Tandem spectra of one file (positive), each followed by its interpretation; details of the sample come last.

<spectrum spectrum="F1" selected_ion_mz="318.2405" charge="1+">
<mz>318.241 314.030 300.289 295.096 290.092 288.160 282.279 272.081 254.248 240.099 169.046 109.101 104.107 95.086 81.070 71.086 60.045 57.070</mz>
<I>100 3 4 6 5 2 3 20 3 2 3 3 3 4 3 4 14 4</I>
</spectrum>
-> The ion is C18H33NNaO2+. This ion alone may not settle the call. Retention 6.4 min.

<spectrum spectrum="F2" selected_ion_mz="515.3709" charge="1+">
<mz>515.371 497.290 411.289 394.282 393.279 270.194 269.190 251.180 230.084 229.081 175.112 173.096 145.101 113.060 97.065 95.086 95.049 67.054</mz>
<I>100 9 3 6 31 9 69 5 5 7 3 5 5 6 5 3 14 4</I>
<assignment>"C30H52NaO5+ precursor" "" "" "" "" "" "C19H25O+" "C19H23+" "" "" "C12H15O+" "C12H13O+" "C11H13+" "C6H9O2+" "C6H9O+" "C7H11+" "C6H7O+" "C5H7+"</assignment>
</spectrum>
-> Likely formula C30H52O5 ([M+Na]+, ion C30H52NaO5+). (p = 0.78). Retention 6.6 min.
Structure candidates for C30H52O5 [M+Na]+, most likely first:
CC(C)=CCCC(C)=CCCC(C)(O)C1CCC(C2(C)CCC(C3(C)CCC(C(C)(C)O)O3)O2)O1, p=0.21
other, p=0.79

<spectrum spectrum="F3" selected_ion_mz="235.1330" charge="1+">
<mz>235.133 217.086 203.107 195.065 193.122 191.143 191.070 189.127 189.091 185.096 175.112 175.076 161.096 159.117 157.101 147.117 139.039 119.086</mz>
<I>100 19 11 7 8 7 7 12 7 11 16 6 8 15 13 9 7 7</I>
<assignment>"C14H19O3+ precursor" "" "C13H15O2+ (loss of CH4O)" "" "C12H17O2+ (loss of C2H2O)" "C13H19O+ (loss of CO2)" "C11H11O3+ (loss of C3H8)" "C13H17O+ (loss of CH2O2)" "C12H13O2+ (loss of C2H6O)" "C13H13O+ (loss of CH6O2)" "C12H15O+ (loss of C2H4O2)" "C11H11O2+ (loss of C3H8O)" "C11H13O+ (loss of C3H6O2)" "C12H15+ (loss of C2H4O3)" "C12H13+ (loss of C2H6O3)" "C11H15+ (loss of C3H4O3)" "C7H7O3+ (loss of C7H12)" "C9H11+"</assignment>
</spectrum>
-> Likely formula C14H18O3 ([M+H]+, ion C14H19O3+). Likely class: Pyrans. (p = 0.90). Retention 6.4 min.
Structure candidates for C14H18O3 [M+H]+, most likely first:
Phomenin B, CC=C(C)C=C(C)c1cc(OC)c(C)c(=O)o1, p=0.28
CC=C(C)C=C(C)c1oc(=O)cc(OC)c1C, p=0.14
CCC=C(C)C=Cc1cc(OC)c(C)c(=O)o1, p=0.04
other, p=0.54

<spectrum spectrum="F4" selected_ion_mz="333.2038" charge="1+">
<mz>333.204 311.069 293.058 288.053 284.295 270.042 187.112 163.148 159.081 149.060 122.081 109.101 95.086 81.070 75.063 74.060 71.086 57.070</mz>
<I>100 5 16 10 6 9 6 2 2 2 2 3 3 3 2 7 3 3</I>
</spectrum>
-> Ion formula probably C18H30NaO4+. This scan alone may not settle the call. Retention 6.4 min.

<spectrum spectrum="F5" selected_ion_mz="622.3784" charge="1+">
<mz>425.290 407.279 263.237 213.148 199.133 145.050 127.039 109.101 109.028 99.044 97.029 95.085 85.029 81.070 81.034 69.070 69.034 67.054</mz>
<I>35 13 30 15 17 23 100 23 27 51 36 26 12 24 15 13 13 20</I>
<assignment>"C24H41O6+" "" "C18H31O+" "C12H21O3+" "C11H19O3+" "C6H9O4+" "C6H7O3+" "C8H13+" "C6H5O2+" "C5H7O2+" "C5H5O2+" "C7H11+" "C4H5O2+" "C6H9+" "C5H5O+" "C5H9+" "C4H5O+" "C5H7+"</assignment>
</spectrum>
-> [M+NH4]+ of C30H52O12; a weak lead is CCCCCC=CCC=CCCCCCCCC(=O)OCC1OC(OC2OC(CO)C(O)C(O)C2O)C(O)C(O)C1O or something close to it. (p = 0.52). Retention 6.4 min.
Structure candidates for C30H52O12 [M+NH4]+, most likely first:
CCCCCC=CCC=CCCCCCCCC(=O)OCC1(OC2OC(CO)C(O)C(O)C2O)OC(CO)C(O)C1O, p=0.06
CCCCCC=CCC=CCCCCCCCC(=O)OCC1OC(OC2(CO)OC(CO)C(O)C2O)C(O)C(O)C1O, p=0.06
CCCCCC=CCC=CCCCCCCCC(=O)OCC1OC(CO)(OC2OC(CO)C(O)C(O)C2O)C(O)C1O, p=0.03
CCCCCC=CCC=CCCCCCCCC(=O)OCC1OC(OC2OC(CO)C(O)C(O)C2O)C(O)C(O)C1O, p=0.03
other, p=0.82

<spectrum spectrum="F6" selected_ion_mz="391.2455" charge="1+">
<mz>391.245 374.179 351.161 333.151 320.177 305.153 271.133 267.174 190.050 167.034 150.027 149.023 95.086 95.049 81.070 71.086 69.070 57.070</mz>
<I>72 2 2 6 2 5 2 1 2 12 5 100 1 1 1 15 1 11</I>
<assignment>"C21H36NaO5+ precursor" "" "" "" "" "" "" "" "" "C8H7O4+" "" "C8H5O3+" "" "" "" "C5H11+" "" "C4H9+"</assignment>
</spectrum>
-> Likely formula C21H36O5 ([M+Na]+, ion C21H36NaO5+). This scan alone may not settle the call. (p = 0.89). Retention 6.4 min.

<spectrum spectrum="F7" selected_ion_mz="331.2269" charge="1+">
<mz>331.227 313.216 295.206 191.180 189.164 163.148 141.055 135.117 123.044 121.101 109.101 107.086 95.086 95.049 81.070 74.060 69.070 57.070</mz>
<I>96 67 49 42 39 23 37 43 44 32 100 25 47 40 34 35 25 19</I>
<assignment>"C21H31O3+ precursor" "C21H29O2+ (loss of H2O)" "C21H27O+ (loss of 2 H2O)" "C14H23+" "C14H21+" "C12H19+" "C7H9O3+" "C10H15+" "C7H7O2+" "C9H13+" "C8H13+" "C8H11+" "C7H11+" "C6H7O+" "C6H9+" "" "C5H9+" "C4H9+"</assignment>
</spectrum>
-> Likely formula C21H30O3 ([M+H]+, ion C21H31O3+). Likely class: Prenol lipids. (p = 0.87). Retention 6.6 min.

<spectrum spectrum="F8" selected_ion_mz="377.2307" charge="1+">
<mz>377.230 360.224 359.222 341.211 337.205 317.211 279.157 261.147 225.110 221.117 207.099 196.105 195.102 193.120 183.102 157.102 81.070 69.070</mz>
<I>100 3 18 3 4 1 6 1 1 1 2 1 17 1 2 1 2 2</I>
<assignment>"C20H34NaO5+ precursor" "" "" "" "" "C20H29O3+ (loss of H5NaO2)" "C14H24NaO4+ (loss of C6H10O)" "C14H22NaO3+" "C10H18NaO4+" "C13H17O3+" "C10H16NaO3+" "" "C11H15O3+" "C10H18NaO2+" "C10H15O3+" "C12H13+" "C6H9+" "C5H9+"</assignment>
</spectrum>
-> Ion formula probably C20H34NaO5+. (p = 0.64). Retention 6.6 min.

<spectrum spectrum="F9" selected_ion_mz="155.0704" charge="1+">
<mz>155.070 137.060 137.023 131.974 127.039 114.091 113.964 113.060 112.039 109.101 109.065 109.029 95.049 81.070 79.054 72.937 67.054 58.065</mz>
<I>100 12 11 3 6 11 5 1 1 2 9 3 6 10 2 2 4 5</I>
<assignment>"C8H11O3+ precursor" "C8H9O2+ (loss of H2O)" "" "" "C6H7O3+ (loss of C2H4)" "" "" "C6H9O2+ (loss of C2H2O)" "" "" "C7H9O+ (loss of CH2O2)" "C6H5O2+ (loss of C2H6O)" "C6H7O+ (loss of C2H4O2)" "C6H9+ (loss of C2H2O3)" "C6H7+ (loss of C2H4O3)" "" "C5H7+ (loss of C3H4O3)" ""</assignment>
</spectrum>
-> Likely formula C8H10O3 ([M+H]+, ion C8H11O3+). (p = 0.74). Retention 6.4 min.

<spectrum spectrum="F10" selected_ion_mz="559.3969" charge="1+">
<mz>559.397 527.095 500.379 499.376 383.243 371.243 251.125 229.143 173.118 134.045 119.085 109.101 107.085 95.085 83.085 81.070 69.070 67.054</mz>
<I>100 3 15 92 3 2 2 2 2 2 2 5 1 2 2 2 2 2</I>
<assignment>"C32H56NaO6+ precursor" "" "" "C30H52NaO4+ (loss of C2H4O2)" "" "" "" "" "" "" "" "C8H13+" "" "" "" "" "" ""</assignment>
</spectrum>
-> Likely formula C32H56O6 ([M+Na]+, ion C32H56NaO6+). This scan alone may not settle the call. (p = 0.78). Retention 6.5 min.

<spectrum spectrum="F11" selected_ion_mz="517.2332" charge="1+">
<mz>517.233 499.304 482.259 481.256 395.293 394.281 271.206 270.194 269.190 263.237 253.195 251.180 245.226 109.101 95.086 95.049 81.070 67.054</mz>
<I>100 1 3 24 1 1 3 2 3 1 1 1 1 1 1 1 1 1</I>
<assignment>"C27H39ClNaO6+ precursor" "" "" "C27H38NaO6+ (loss of HCl)" "" "" "C19H27O+" "" "C19H25O+" "" "C19H25+" "C19H23+" "" "" "C7H11+" "" "C6H9+" ""</assignment>
</spectrum>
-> Likely formula C27H39ClO6 ([M+Na]+, ion C27H39ClNaO6+). (p = 0.79). Retention 6.6 min.

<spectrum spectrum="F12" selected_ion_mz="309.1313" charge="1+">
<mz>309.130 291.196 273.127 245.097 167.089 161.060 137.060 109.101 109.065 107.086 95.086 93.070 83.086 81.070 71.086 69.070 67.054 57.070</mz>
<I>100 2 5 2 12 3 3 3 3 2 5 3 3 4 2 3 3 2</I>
<assignment>"C14H22NaO6+ precursor" "" "" "" "" "C10H9O2+" "C8H9O2+" "C8H13+" "C7H9O+" "C8H11+" "C7H11+" "C7H9+" "C6H11+" "C6H9+" "C5H11+" "C5H9+" "C5H7+" "C4H9+"</assignment>
</spectrum>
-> Ion formula probably C14H22NaO6+. This scan alone may not settle the call. (p = 0.71). Retention 6.6 min.

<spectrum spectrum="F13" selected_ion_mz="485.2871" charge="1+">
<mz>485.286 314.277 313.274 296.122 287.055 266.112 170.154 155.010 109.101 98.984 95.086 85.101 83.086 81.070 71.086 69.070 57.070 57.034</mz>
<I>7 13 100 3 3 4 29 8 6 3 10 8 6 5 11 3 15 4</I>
<assignment>"C22H46O9P+ precursor" "" "C19H37O3+" "" "" "" "" "C3H8O5P+" "C8H13+" "" "C7H11+" "C6H13+" "C6H11+" "C6H9+" "C5H11+" "" "C4H9+" ""</assignment>
</spectrum>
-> Probably LPG 16:0, C22H45O9P, as [M+H]+. (p = 0.81). Retention 6.4 min.

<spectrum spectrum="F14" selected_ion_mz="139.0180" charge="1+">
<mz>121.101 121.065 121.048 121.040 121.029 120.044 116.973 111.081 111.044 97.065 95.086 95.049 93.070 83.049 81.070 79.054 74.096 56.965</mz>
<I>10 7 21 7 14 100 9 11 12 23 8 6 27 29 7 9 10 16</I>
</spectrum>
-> Likely calcium adduct ion: CaC4H7N2O+. This scan alone may not settle the call. (p = 0.77). Retention 6.4 min.

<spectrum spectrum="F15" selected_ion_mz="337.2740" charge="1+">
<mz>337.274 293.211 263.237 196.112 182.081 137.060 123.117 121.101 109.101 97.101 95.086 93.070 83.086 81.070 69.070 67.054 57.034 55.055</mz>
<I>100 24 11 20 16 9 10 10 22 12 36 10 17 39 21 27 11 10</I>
<assignment>"C21H37O3+ precursor" "C18H29O3+ (loss of C3H8)" "C18H31O+ (loss of C3H6O2)" "" "" "C8H9O2+" "C9H15+" "C9H13+" "C8H13+" "C7H13+" "C7H11+" "C7H9+" "C6H11+" "C6H9+" "C5H9+" "C5H7+" "C3H5O+" "C4H7+"</assignment>
</spectrum>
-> Tentatively the lipid MG 18:2 (C21H38O4, [M+H-H2O]+). (p = 0.68). Retention 6.6 min.

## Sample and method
Organism or sample type: Alternaria
Instrument: Q Exactive
Time: 3 weeks
Method: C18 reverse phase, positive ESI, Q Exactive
Extract: ethyl acetate
Material: fungal culture extract
Dataset: Chemical and Genetic Fungal Diversity
